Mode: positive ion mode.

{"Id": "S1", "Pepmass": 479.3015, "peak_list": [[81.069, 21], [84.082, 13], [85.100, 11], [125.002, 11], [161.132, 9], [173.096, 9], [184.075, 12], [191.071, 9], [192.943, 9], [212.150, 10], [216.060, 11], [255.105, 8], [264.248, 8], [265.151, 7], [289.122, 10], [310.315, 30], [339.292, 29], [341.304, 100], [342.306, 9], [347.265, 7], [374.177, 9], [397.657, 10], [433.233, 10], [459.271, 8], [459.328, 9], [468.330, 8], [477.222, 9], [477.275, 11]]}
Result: By mass alone: 84.082 C5H10N+. Retention 6.7 min.

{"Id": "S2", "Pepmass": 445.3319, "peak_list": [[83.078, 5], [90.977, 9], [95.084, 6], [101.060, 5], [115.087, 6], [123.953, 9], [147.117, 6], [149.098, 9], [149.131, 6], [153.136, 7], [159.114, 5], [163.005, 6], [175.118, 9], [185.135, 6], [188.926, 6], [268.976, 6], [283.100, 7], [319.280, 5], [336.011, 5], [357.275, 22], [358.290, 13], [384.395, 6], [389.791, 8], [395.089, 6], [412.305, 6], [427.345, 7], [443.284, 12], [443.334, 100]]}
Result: By mass alone: 149.098 C10H13O+, 147.117 C11H15+, 115.087 C5H11N2O+. Retention 6.7 min.

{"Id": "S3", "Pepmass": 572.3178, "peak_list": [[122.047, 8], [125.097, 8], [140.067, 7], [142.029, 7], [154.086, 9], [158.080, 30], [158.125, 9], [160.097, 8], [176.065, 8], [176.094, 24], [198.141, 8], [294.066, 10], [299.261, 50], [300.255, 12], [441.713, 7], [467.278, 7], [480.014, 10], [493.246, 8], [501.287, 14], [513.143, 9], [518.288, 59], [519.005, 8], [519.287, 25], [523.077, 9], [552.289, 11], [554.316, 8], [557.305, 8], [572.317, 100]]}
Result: Losses from the precursor: 3 H2O to 518.288. By mass alone: 125.097 C8H13O+. Retention 5.4 min.

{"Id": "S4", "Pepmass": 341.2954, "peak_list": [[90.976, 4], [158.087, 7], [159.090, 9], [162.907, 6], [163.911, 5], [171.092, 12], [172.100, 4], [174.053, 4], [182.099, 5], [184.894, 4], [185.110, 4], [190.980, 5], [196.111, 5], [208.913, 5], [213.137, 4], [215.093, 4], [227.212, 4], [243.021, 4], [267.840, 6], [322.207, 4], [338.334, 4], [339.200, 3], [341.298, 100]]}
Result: Best ion formula, uncertain: C23H37N2+. Retention 8.5 min.

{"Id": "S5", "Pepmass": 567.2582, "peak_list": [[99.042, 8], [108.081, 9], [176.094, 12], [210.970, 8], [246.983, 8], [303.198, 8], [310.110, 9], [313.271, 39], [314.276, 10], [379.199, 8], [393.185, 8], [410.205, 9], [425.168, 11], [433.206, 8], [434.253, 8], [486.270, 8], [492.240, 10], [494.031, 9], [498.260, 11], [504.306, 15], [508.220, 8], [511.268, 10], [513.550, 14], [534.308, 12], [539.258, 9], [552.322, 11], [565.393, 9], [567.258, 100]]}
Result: By mass alone: 108.081 C7H10N+. Retention 5.9 min.

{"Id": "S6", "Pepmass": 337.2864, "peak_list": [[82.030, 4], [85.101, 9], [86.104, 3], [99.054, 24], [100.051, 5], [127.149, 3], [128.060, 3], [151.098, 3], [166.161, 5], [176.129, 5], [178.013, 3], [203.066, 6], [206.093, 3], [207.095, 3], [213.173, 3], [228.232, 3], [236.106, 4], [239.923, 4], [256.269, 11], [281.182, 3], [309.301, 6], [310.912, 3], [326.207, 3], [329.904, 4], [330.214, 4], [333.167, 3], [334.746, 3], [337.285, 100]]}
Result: Best ion formula, uncertain: C20H37N2O2+. This scan alone may not settle the call. Retention 6.2 min.

{"Id": "S7", "Pepmass": 383.3427, "peak_list": [[80.115, 2], [99.047, 2], [123.047, 1], [125.133, 2, "C9H17+"], [158.085, 4], [170.078, 1], [171.092, 2, "C11H11N2+"], [172.094, 1], [174.120, 4], [179.070, 2], [185.111, 4], [186.114, 7], [187.123, 27, "C12H15N2+"], [188.126, 1], [197.108, 2], [199.126, 3], [200.133, 3], [201.141, 1, "C13H17N2+"], [227.153, 1], [249.075, 1], [297.237, 2], [315.201, 2], [324.255, 2], [368.319, 1], [369.323, 2], [381.262, 1], [381.319, 1], [383.343, 100, "C26H43N2+ precursor"]]}
Result: Best ion formula, uncertain: C26H43N2+. Retention 9.5 min.

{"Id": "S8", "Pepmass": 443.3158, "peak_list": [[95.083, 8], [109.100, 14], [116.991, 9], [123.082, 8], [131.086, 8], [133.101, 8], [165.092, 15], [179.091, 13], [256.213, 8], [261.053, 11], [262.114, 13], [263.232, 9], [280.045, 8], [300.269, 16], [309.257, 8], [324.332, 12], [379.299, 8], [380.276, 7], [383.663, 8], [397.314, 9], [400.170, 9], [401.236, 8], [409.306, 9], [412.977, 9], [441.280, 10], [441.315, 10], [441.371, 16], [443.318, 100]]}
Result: Best ion formula, uncertain: C28H43O4+. Retention 6.4 min.

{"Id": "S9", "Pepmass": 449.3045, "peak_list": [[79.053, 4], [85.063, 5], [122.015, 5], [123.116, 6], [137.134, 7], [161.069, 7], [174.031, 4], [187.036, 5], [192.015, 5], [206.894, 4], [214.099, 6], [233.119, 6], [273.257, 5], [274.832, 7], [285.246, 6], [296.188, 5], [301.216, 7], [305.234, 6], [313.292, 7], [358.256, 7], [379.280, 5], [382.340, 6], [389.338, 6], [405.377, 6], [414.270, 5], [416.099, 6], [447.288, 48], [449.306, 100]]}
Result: Losses from the precursor: H2O + NH3 to 414.270. By mass alone: 137.134 C10H17+. Retention 7.5 min.

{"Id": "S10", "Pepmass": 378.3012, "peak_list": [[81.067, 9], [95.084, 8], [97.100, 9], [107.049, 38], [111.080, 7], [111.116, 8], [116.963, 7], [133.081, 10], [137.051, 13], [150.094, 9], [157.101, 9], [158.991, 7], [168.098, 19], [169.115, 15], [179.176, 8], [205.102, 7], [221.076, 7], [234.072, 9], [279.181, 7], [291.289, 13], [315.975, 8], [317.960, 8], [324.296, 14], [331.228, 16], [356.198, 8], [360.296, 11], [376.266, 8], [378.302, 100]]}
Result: Best ion formula, uncertain: C23H40NO3+. Retention 6.1 min.

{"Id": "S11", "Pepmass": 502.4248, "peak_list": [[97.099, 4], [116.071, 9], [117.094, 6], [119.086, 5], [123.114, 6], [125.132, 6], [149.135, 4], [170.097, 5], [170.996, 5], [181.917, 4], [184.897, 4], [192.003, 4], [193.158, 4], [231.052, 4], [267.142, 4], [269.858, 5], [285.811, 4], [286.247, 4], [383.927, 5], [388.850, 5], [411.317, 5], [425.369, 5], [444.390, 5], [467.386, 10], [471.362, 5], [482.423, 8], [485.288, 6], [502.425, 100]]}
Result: Best ion formula, uncertain: C32H56NO3+. This scan alone may not settle the call. Retention 8.7 min.

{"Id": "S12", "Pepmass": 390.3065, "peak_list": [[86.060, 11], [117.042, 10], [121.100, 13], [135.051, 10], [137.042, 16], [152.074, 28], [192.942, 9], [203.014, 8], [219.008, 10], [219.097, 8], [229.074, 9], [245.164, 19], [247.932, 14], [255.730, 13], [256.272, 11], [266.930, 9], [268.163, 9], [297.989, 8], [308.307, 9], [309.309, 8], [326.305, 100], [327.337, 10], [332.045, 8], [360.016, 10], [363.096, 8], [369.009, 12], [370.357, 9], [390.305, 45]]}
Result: By mass alone: 86.060 C4H8NO+. Candidate ion formulas, none certain: C21H44NO3S+ (38% of fragment height). Retention 6.1 min.

{"Id": "S13", "Pepmass": 522.4881, "peak_list": [[79.050, 4], [97.097, 6], [107.087, 6, "C8H11+"], [122.104, 4], [148.939, 7], [184.887, 7], [190.904, 20], [242.253, 6], [250.258, 5], [251.256, 5], [262.254, 100, "C18H32N+"], [263.261, 19], [268.816, 5], [280.266, 18, "C18H34NO+"], [281.277, 4], [290.823, 5], [358.797, 5], [388.855, 8], [423.670, 4], [459.279, 5], [474.418, 5], [474.509, 4], [486.474, 12], [504.480, 93, "C33H62NO2+ loss of H2O"], [505.483, 31], [506.506, 5], [507.492, 7], [519.867, 4]]}
Result: A weak lead: Cer 33:2;O2, C33H63NO3, [M+H]+. Retention 9.1 min.

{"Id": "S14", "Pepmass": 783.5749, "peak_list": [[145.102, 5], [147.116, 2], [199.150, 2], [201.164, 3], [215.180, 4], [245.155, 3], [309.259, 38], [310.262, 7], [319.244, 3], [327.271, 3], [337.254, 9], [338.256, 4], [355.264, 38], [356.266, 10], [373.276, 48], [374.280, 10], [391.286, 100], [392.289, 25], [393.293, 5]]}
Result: Best ion formula, uncertain: C48H77O8+. What was isolated is the M+2 isotope of that ion. Retention 5.0 min.

{"Id": "S15", "Pepmass": 392.2628, "peak_list": [[81.070, 3], [83.086, 2], [95.084, 3], [123.117, 2], [125.041, 3], [126.039, 5], [131.085, 3], [152.056, 5], [162.038, 2], [163.047, 3], [166.066, 4, "C12H8N+"], [169.059, 2], [178.070, 2], [190.077, 3], [224.115, 2], [234.130, 3], [235.138, 2], [238.124, 2], [258.136, 3], [262.166, 2], [304.173, 3], [332.241, 7, "C21H34NS+ loss of C2H4O2"], [342.228, 22, "C22H32NS+ loss of CH6O2"], [343.226, 3], [360.238, 76, "C22H34NOS+ loss of CH4O"], [361.241, 14], [362.242, 4], [392.263, 100, "C23H38NO2S+ precursor"]]}
Result: Best ion formula, uncertain: C23H38NO2S+. Retention 8.3 min.

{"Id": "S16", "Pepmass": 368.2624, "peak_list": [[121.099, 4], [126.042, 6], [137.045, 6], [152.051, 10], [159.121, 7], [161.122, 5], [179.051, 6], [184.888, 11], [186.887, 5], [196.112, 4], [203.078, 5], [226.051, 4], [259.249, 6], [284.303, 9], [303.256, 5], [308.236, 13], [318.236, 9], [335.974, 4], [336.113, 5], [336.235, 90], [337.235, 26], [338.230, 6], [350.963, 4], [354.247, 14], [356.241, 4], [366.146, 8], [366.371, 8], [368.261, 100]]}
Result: Candidate ion formulas, none certain: C21H38NO2S+ (33% of fragment height). Retention 8.6 min.

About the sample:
Organism or sample type: Homo sapiens
Acquired on: impact
Study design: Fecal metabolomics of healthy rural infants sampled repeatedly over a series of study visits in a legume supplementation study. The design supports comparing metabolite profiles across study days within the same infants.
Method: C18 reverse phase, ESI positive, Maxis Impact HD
Extract: ethanol-water (9:1)
Time: day 0
Material: feces
Clinical group: healthy
Dataset: Malawi Legume Study
MassIVE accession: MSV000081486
